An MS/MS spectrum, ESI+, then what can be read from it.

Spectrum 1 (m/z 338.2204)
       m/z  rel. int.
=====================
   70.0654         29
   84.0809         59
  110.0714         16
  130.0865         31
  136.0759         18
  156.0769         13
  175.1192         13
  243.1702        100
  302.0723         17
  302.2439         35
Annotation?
Neutral losses: HCl to 302.2439. Small ions: 156.0769 C6H10N3O2+, 136.0759 C8H10NO+, 130.0865 C6H12NO2+, 110.0714 C5H8N3+, 84.0809 C5H10N+, 70.0654 C4H8N+. No confident formula. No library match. Elutes at 19 s.

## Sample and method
Organism or sample type: Mus musculus
Mass spectrometer: Q Exactive
Sample metadata: material: feces; treatment: mono-colonized with Escherichia coli
Data set: Mono-Colonized GF Reporter Mice
Tags: Germ-free, Mouse
